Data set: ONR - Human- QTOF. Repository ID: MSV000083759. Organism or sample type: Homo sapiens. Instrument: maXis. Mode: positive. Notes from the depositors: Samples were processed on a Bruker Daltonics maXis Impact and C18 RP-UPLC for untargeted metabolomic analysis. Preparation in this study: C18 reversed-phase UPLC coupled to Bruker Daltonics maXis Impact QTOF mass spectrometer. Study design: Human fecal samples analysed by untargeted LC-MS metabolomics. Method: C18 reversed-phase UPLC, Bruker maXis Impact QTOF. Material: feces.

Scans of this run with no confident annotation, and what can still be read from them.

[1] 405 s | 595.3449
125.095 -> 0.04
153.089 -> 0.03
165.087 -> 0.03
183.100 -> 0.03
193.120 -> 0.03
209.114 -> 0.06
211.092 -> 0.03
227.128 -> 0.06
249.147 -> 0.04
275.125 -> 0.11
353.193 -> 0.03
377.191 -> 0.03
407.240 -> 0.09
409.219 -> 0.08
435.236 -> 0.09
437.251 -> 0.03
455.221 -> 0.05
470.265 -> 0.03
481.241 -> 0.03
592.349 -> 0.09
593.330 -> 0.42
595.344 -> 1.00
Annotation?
Fragments with one fitting formula: 125.095 C8H13O+.

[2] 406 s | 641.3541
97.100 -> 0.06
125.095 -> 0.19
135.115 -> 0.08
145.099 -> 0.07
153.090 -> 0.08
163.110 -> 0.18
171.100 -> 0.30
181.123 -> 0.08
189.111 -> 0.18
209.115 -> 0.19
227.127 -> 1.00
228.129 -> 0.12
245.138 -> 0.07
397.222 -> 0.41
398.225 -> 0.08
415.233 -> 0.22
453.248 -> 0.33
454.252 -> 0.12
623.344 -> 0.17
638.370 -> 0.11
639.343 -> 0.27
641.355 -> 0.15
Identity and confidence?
Fragments with one fitting formula: 171.100 C9H15O3+, 153.090 C9H13O2+, 145.099 C11H13+, 135.115 C10H15+, 97.100 C7H13+.

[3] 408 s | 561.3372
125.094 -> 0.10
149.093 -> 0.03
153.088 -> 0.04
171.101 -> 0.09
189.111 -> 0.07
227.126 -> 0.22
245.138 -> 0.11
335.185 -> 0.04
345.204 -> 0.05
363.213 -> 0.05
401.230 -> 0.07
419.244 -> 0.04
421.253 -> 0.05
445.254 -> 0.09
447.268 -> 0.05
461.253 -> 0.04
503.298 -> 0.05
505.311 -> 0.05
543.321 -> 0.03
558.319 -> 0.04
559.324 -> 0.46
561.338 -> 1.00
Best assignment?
Fragments with one fitting formula: 171.101 C9H15O3+.

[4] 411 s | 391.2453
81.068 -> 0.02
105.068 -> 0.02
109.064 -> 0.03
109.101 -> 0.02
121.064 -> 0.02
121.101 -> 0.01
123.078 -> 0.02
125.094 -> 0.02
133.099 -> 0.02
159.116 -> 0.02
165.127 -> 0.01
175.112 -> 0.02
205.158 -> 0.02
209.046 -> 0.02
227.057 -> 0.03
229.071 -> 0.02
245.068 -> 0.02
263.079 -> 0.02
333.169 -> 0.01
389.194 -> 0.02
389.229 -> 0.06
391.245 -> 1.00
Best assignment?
Fragments with one fitting formula: 165.127 C11H17O+, 159.116 C12H15+, 133.099 C10H13+, 121.101 C9H13+, 121.064 C8H9O+, 109.101 C8H13+, 109.064 C7H9O+, 81.068 C6H9+.

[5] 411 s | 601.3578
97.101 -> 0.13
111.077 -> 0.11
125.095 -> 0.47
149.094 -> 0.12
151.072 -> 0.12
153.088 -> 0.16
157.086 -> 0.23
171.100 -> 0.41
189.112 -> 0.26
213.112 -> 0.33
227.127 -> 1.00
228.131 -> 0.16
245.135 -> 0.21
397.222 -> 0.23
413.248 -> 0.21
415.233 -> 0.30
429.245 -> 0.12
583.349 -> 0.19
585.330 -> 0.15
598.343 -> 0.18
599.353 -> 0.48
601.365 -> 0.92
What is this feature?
Fragments with one fitting formula: 171.100 C9H15O3+, 125.095 C8H13O+, 97.101 C7H13+.

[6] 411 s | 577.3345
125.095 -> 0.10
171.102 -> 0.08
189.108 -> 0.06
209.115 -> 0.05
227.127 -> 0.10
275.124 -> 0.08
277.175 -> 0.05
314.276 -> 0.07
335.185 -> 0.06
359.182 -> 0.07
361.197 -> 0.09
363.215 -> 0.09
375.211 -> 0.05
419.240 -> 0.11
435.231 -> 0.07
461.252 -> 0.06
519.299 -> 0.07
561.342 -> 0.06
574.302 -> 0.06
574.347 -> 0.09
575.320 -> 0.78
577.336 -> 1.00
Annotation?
Fragments with one fitting formula: 125.095 C8H13O+.

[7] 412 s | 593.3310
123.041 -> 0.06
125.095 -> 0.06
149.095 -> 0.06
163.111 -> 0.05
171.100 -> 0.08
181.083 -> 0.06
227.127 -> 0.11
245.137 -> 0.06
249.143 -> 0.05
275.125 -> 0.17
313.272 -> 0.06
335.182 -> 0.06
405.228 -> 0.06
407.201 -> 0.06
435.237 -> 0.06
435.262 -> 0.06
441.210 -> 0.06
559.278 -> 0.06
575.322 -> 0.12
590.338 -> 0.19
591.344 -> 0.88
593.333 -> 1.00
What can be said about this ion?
Unknown.

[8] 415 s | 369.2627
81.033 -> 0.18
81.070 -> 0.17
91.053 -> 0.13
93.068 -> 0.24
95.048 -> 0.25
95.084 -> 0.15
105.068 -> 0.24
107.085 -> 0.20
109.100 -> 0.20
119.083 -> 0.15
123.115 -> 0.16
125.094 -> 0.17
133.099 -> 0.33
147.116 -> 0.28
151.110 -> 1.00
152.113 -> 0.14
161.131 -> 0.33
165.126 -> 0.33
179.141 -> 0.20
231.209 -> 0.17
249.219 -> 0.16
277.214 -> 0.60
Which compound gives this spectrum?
Probably MG 18:3;O, C21H36O5, as [M+H]+. Confidence 0.73.
Fragment ions: m/z 81.033 C5H5O+ | m/z 81.070 C6H9+ | m/z 91.053 C7H7+ | m/z 95.048 C6H7O+ | m/z 105.068 C8H9+ | m/z 107.085 C8H11+ | m/z 109.100 C8H13+ | m/z 123.115 C9H15+ | m/z 125.094 C8H13O+ | m/z 133.099 C10H13+ | m/z 147.116 C11H15+ | m/z 151.110 C10H15O+ | m/z 161.131 C12H17+ | m/z 165.126 C11H17O+ | m/z 179.141 C12H19O+ | m/z 231.209 C17H27+ | m/z 249.219 C17H29O+ | m/z 277.214 C18H29O2+ (loss of C3H8O3)

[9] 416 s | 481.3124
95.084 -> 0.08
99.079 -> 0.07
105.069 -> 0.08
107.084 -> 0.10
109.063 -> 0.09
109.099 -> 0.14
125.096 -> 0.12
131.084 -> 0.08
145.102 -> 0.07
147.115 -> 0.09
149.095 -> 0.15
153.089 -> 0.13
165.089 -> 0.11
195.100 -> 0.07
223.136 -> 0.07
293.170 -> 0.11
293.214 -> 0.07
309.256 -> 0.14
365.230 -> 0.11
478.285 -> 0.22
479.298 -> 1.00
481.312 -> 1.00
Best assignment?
Fragments with one fitting formula: 149.095 C10H13O+, 147.115 C11H15+, 131.084 C10H11+, 109.099 C8H13+, 107.084 C8H11+, 105.069 C8H9+, 95.084 C7H11+. Formula candidates: C27H45O7+, score 0.09.

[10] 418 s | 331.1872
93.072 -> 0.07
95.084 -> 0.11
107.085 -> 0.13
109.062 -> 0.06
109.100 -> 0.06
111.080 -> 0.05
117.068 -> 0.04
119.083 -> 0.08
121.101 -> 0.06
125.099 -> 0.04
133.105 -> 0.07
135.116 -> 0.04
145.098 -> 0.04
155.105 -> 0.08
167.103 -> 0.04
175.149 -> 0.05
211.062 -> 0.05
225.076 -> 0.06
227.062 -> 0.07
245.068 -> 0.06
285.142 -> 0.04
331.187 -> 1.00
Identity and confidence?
Best ion formula, uncertain: C18H28NaO4+. Confidence 0.80.
Fragment ions: m/z 107.085 C8H11+ | m/z 109.062 C5H10NaO+ | m/z 109.100 C8H13+ | m/z 111.080 C7H11O+ | m/z 117.068 C9H9+ | m/z 121.101 C9H13+ | m/z 135.116 C10H15+ | m/z 155.105 C9H15O2+ | m/z 167.103 C8H16NaO2+ | m/z 285.142 C16H22NaO3+ (loss of C2H6O) | m/z 331.187 precursor

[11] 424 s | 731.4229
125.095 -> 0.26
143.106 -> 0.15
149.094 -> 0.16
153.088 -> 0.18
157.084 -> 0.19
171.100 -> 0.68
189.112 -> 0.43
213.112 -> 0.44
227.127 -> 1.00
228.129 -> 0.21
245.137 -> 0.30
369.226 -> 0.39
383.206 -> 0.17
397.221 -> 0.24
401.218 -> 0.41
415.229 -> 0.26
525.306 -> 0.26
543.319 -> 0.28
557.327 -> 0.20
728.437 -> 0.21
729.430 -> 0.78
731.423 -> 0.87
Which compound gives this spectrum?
Fragments with one fitting formula: 143.106 C8H15O2+.

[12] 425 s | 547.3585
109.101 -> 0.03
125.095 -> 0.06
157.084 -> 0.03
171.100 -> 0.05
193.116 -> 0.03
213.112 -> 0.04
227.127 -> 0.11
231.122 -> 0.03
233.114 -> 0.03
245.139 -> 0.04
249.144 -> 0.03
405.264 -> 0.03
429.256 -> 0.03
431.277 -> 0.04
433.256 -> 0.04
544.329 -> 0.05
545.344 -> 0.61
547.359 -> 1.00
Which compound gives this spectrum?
Fragments with one fitting formula: 171.100 C9H15O3+, 125.095 C8H13O+.

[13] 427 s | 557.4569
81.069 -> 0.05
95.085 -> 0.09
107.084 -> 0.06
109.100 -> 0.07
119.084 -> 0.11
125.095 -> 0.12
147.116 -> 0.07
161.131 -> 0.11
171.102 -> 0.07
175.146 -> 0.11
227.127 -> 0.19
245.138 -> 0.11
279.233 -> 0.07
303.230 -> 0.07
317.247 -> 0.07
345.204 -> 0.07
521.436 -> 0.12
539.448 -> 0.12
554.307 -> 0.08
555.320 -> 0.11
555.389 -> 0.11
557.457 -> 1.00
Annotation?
Fragments with one fitting formula: 161.131 C12H17+, 119.084 C9H11+, 109.100 C8H13+, 107.084 C8H11+, 95.085 C7H11+, 81.069 C6H9+.

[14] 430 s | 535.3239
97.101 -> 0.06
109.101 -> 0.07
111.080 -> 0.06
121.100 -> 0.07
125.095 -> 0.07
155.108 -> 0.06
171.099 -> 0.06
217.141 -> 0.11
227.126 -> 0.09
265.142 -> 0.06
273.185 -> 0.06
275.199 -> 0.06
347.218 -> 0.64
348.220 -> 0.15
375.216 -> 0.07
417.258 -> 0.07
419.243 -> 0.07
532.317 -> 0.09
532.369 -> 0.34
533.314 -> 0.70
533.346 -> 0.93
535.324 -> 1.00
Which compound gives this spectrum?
Fragments with one fitting formula: 125.095 C8H13O+, 121.100 C9H13+, 111.080 C7H11O+, 109.101 C8H13+, 97.101 C7H13+.

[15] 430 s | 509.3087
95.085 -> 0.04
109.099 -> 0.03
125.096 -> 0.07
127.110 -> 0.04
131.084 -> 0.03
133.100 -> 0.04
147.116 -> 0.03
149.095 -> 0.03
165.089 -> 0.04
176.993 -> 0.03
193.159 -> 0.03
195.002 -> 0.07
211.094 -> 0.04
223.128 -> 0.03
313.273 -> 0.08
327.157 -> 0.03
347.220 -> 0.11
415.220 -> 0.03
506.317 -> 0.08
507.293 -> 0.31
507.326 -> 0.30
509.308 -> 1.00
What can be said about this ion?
Fragments with one fitting formula: 133.100 C10H13+, 131.084 C10H11+, 109.099 C8H13+, 95.085 C7H11+.

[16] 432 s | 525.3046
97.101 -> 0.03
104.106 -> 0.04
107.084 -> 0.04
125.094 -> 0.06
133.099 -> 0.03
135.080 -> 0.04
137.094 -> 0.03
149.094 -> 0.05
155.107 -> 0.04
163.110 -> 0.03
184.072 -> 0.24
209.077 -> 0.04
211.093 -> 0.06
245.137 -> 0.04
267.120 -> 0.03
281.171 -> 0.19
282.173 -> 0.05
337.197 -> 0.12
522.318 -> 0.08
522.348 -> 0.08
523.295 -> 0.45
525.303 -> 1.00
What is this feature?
Fragments with one fitting formula: 107.084 C8H11+, 104.106 C5H14NO+, 97.101 C7H13+.

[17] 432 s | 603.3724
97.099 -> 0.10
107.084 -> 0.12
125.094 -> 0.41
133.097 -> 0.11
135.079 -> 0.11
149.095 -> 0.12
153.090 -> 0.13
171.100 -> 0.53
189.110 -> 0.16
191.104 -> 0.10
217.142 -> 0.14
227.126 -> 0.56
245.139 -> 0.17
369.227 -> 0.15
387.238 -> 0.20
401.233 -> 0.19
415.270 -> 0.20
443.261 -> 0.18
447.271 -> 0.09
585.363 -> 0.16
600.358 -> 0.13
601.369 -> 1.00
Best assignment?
Fragments with one fitting formula: 171.100 C9H15O3+, 149.095 C10H13O+, 107.084 C8H11+.

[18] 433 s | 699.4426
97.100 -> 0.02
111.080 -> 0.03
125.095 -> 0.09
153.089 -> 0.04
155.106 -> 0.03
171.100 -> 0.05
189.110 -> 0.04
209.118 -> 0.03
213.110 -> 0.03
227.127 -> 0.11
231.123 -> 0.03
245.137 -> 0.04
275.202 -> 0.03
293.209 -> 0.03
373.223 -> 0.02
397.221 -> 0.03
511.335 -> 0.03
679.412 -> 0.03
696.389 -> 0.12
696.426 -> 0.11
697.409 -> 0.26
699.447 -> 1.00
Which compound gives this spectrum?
Fragments with one fitting formula: 171.100 C9H15O3+, 125.095 C8H13O+, 111.080 C7H11O+, 97.100 C7H13+.

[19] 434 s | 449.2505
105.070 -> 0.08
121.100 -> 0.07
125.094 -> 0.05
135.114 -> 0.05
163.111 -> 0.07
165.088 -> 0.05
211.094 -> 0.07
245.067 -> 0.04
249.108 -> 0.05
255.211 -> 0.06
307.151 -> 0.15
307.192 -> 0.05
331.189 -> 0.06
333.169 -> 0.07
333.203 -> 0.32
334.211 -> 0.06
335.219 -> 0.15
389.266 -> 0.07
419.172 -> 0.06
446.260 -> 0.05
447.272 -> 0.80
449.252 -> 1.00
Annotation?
Fragments with one fitting formula: 163.111 C11H15O+, 121.100 C9H13+.

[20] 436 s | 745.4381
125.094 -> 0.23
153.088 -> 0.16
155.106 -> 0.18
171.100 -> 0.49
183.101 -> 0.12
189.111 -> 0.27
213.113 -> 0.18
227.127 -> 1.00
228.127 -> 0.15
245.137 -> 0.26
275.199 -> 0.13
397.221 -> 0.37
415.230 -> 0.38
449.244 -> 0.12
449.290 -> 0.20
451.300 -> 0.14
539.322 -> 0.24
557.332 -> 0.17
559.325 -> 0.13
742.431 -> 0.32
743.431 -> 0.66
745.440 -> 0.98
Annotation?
Not annotated.

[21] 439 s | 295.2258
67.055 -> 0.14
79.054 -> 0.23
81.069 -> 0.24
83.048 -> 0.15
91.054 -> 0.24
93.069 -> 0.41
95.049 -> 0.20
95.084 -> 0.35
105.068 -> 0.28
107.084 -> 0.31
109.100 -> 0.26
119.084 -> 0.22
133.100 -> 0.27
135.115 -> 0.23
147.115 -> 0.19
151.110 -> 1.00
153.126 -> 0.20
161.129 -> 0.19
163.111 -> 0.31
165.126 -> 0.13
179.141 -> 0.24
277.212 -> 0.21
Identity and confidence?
Likely formula C18H30O3 ([M+H]+, ion C18H31O3+). Class: Fatty Acyls. Confidence 0.90.
Fragment ions: m/z 79.054 C6H7+ | m/z 81.069 C6H9+ | m/z 83.048 C5H7O+ | m/z 91.054 C7H7+ | m/z 93.069 C7H9+ | m/z 95.049 C6H7O+ | m/z 95.084 C7H11+ | m/z 105.068 C8H9+ | m/z 107.084 C8H11+ | m/z 109.100 C8H13+ | m/z 119.084 C9H11+ | m/z 133.100 C10H13+ | m/z 135.115 C10H15+ | m/z 147.115 C11H15+ | m/z 151.110 C10H15O+ | m/z 153.126 C10H17O+ | m/z 163.111 C11H15O+ | m/z 165.126 C11H17O+ | m/z 179.141 C12H19O+ | m/z 277.212 C18H29O2+ (loss of H2O)

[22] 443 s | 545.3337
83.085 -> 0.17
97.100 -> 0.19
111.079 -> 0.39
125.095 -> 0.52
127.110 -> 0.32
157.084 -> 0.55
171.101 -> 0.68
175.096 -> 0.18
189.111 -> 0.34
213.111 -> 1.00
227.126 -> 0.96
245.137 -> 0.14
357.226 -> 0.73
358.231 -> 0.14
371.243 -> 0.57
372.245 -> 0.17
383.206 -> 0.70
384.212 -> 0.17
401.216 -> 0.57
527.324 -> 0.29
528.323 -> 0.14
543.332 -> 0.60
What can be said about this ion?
Formula candidates: C27H50N2O7P+, score 0.68. The first would be C27H49N2O7P as [M+H]+. Assuming C27H50N2O7P+: fragment formulas: 401.216 C19H34N2O5P+, 383.206 C19H32N2O4P+, 371.243 C19H36N2O3P+, 357.226 C18H34N2O3P+, 227.126 C12H19O4+, 213.111 C11H17O4+, 175.096 C8H15O4+, 171.101 C9H15O3+, 157.084 C8H13O3+, 127.110 C8H15O+, 125.095 C8H13O+, 111.079 C7H11O+, 97.100 C7H13+, 83.085 C6H11+.
